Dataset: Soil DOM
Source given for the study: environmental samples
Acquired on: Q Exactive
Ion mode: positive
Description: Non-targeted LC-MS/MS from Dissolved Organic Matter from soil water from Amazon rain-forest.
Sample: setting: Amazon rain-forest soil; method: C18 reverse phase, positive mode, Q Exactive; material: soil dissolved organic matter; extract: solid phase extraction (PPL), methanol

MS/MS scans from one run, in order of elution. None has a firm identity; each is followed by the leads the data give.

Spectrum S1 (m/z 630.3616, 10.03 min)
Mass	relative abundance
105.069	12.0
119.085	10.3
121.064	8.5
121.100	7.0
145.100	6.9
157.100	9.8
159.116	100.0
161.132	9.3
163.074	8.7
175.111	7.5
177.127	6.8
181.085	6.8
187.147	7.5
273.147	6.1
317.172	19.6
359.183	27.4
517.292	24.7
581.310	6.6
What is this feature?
Low-mass fragments fit 161.132 C12H17+, 159.116 C12H15+, 157.100 C12H13+, 145.100 C11H13+, 121.100 C9H13+, 121.064 C8H9O+, 119.085 C9H11+, 105.069 C8H9+. Formula: undetermined. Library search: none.

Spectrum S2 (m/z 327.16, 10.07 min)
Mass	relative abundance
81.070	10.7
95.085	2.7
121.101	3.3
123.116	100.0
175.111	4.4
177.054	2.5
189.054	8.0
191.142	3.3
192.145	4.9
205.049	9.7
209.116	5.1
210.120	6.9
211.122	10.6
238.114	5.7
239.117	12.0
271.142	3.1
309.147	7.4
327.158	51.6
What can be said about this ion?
Low-mass fragments fit 123.116 C9H15+, 81.070 C6H9+. Formula: undetermined. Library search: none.

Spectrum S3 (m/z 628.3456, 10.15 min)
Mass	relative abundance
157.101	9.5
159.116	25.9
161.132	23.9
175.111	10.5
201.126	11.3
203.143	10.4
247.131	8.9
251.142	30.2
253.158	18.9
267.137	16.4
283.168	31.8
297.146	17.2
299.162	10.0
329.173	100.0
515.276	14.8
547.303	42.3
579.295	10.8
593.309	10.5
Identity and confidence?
Low-mass fragments fit 161.132 C12H17+, 159.116 C12H15+, 157.101 C12H13+. Formula: undetermined. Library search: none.

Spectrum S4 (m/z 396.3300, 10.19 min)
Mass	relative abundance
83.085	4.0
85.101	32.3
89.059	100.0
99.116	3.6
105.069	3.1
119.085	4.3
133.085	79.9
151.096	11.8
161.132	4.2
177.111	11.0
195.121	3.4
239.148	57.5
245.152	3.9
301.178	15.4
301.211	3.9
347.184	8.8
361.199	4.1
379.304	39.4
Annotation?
Low-mass fragments fit 151.096 C6H15O4+, 133.085 C6H13O3+, 89.059 C4H9O2+, 85.101 C6H13+. Commonly read as 133.085 (polyethylene glycol unit), 89.059 (polyethylene glycol unit), though other structures fit. Formula: undetermined. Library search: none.

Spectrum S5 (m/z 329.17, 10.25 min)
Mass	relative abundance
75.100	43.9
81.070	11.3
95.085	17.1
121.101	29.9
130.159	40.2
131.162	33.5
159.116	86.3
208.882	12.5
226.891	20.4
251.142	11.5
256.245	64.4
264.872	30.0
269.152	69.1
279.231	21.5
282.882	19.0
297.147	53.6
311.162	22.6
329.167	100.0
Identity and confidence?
Low-mass fragments fit 159.116 C12H15+, 130.159 C8H20N+, 121.101 C9H13+, 95.085 C7H11+, 81.070 C6H9+. Formula: undetermined. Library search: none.

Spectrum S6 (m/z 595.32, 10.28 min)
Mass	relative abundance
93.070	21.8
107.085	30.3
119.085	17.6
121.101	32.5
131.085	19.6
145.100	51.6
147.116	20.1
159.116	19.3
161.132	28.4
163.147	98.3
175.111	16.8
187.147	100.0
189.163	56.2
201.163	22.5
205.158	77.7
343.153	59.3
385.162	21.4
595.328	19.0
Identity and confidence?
Low-mass fragments fit 163.147 C12H19+, 161.132 C12H17+, 159.116 C12H15+, 147.116 C11H15+, 145.100 C11H13+, 131.085 C10H11+, 121.101 C9H13+, 119.085 C9H11+, 107.085 C8H11+, 93.070 C7H9+. Formula: undetermined. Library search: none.

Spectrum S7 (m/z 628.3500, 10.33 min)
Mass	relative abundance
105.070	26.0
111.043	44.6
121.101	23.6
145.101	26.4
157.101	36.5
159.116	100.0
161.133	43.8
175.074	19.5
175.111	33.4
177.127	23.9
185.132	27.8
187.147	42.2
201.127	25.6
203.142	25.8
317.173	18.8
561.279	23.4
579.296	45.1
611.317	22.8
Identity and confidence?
Low-mass fragments fit 161.133 C12H17+, 159.116 C12H15+, 157.101 C12H13+, 145.101 C11H13+, 121.101 C9H13+, 111.043 C6H7O2+, 105.070 C8H9+. Formula: undetermined. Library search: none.

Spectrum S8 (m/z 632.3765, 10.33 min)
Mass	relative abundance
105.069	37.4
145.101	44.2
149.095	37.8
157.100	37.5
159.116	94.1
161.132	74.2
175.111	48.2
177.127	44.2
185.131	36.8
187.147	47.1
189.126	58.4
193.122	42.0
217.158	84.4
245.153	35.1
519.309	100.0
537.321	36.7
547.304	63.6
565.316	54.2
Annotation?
Low-mass fragments fit 161.132 C12H17+, 159.116 C12H15+, 157.100 C12H13+, 149.095 C10H13O+, 145.101 C11H13+, 105.069 C8H9+. Formula: undetermined. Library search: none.

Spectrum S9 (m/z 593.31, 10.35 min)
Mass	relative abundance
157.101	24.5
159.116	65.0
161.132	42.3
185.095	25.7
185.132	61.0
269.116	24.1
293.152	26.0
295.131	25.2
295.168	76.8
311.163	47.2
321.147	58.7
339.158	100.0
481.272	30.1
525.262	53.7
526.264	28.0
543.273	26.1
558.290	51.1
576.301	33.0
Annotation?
Low-mass fragments fit 161.132 C12H17+, 159.116 C12H15+, 157.101 C12H13+. Formula: undetermined. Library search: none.

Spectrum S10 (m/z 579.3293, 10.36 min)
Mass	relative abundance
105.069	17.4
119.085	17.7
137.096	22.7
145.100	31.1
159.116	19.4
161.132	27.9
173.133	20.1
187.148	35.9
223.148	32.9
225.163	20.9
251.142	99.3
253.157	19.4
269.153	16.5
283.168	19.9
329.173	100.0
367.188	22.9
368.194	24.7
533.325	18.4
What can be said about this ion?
Low-mass fragments fit 161.132 C12H17+, 159.116 C12H15+, 145.100 C11H13+, 137.096 C9H13O+, 119.085 C9H11+, 105.069 C8H9+. Formula: undetermined. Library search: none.

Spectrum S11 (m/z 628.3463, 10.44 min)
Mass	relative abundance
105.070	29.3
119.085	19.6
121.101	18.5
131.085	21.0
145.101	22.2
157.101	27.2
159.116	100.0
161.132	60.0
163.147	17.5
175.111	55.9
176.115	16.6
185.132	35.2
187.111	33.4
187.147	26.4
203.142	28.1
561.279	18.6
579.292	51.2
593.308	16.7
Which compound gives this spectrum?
Low-mass fragments fit 163.147 C12H19+, 161.132 C12H17+, 159.116 C12H15+, 157.101 C12H13+, 145.101 C11H13+, 131.085 C10H11+, 121.101 C9H13+, 119.085 C9H11+, 105.070 C8H9+. Formula: undetermined. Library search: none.

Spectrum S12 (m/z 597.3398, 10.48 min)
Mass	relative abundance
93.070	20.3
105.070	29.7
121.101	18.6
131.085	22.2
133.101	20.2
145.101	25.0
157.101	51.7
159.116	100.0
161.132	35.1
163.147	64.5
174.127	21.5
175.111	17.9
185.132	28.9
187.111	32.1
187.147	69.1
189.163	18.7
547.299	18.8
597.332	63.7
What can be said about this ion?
Low-mass fragments fit 174.127 C12H16N+, 163.147 C12H19+, 161.132 C12H17+, 159.116 C12H15+, 157.101 C12H13+, 145.101 C11H13+, 133.101 C10H13+, 131.085 C10H11+, 121.101 C9H13+, 105.070 C8H9+, 93.070 C7H9+. Formula: undetermined. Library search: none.

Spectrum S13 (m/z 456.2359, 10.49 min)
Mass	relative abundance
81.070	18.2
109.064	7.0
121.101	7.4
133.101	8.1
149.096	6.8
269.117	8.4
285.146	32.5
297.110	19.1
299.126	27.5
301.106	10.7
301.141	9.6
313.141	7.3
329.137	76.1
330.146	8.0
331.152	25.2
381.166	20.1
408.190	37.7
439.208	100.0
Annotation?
Low-mass fragments fit 149.096 C10H13O+, 133.101 C10H13+, 121.101 C9H13+, 109.064 C7H9O+, 81.070 C6H9+. Formula: undetermined. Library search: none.

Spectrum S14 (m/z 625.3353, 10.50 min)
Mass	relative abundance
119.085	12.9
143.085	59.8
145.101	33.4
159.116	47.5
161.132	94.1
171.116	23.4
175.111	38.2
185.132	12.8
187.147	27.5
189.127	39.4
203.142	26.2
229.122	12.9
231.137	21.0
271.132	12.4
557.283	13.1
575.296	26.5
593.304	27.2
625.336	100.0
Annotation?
Low-mass fragments fit 171.116 C13H15+, 161.132 C12H17+, 159.116 C12H15+, 145.101 C11H13+, 143.085 C11H11+, 119.085 C9H11+. Formula: undetermined. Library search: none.

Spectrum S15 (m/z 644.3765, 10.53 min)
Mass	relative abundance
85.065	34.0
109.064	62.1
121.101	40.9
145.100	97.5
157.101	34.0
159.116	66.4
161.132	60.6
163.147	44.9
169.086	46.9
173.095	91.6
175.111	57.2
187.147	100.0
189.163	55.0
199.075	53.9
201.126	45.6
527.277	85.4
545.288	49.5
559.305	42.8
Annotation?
Low-mass fragments fit 169.086 C9H13O3+, 163.147 C12H19+, 161.132 C12H17+, 159.116 C12H15+, 157.101 C12H13+, 145.100 C11H13+, 121.101 C9H13+, 109.064 C7H9O+, 85.065 C5H9O+. Formula: undetermined. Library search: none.

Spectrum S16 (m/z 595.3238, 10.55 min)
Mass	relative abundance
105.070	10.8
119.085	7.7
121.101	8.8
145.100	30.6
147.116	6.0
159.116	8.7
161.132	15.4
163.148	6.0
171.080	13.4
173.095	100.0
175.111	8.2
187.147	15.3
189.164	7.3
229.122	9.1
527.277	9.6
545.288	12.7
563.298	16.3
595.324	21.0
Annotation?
Low-mass fragments fit 163.148 C12H19+, 161.132 C12H17+, 159.116 C12H15+, 147.116 C11H15+, 145.100 C11H13+, 121.101 C9H13+, 119.085 C9H11+, 105.070 C8H9+. Formula: undetermined. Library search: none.

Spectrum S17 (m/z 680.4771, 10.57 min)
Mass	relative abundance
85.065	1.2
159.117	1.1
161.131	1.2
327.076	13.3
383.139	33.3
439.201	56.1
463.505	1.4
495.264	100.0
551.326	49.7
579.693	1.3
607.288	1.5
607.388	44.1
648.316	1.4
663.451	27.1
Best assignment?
Formula: undetermined. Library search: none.

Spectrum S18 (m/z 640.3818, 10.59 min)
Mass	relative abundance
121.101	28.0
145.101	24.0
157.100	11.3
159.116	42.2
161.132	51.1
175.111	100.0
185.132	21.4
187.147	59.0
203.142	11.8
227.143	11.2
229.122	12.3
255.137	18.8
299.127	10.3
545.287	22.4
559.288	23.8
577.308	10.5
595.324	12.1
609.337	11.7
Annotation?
Low-mass fragments fit 161.132 C12H17+, 159.116 C12H15+, 157.100 C12H13+, 145.101 C11H13+, 121.101 C9H13+. Formula: undetermined. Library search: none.

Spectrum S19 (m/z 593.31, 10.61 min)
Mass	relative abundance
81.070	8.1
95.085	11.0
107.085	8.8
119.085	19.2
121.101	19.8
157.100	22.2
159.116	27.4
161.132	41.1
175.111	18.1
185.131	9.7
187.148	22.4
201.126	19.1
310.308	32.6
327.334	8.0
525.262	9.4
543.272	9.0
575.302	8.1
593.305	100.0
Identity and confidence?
Low-mass fragments fit 161.132 C12H17+, 159.116 C12H15+, 157.100 C12H13+, 121.101 C9H13+, 119.085 C9H11+, 107.085 C8H11+, 95.085 C7H11+, 81.070 C6H9+. Formula: undetermined. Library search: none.

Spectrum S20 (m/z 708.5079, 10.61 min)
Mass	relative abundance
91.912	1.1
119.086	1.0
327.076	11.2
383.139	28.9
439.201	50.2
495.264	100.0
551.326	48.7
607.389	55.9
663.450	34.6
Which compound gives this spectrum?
Formula: undetermined. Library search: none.

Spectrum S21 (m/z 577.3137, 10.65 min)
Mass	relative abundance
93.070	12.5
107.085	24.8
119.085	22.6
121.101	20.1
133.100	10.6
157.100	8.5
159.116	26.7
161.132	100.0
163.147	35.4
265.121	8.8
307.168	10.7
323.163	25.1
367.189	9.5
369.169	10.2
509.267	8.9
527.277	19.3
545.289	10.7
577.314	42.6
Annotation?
Low-mass fragments fit 163.147 C12H19+, 161.132 C12H17+, 159.116 C12H15+, 157.100 C12H13+, 133.100 C10H13+, 121.101 C9H13+, 119.085 C9H11+, 107.085 C8H11+, 93.070 C7H9+. Formula: undetermined. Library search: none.

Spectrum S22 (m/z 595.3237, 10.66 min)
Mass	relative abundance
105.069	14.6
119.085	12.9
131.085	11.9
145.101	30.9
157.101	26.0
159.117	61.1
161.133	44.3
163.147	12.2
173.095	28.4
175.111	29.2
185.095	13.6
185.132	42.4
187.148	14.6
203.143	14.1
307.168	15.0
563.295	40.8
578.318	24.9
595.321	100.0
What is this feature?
Low-mass fragments fit 163.147 C12H19+, 159.117 C12H15+, 157.101 C12H13+, 145.101 C11H13+, 131.085 C10H11+, 119.085 C9H11+, 105.069 C8H9+. Formula: undetermined. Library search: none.

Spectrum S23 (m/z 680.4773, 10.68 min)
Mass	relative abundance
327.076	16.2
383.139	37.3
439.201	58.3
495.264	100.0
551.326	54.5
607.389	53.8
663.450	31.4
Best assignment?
Formula: undetermined. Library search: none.

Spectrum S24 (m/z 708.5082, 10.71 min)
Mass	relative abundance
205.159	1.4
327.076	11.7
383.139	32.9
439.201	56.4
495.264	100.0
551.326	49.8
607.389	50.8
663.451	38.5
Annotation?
Formula: undetermined. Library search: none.

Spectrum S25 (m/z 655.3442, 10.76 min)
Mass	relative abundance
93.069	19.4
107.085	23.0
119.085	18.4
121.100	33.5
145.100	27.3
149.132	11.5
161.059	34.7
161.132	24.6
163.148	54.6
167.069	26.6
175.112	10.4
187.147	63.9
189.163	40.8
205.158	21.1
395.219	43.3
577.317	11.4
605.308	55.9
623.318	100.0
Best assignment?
Low-mass fragments fit 163.148 C12H19+, 161.132 C12H17+, 149.132 C11H17+, 145.100 C11H13+, 121.100 C9H13+, 119.085 C9H11+, 107.085 C8H11+, 93.069 C7H9+. Formula: undetermined. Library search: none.
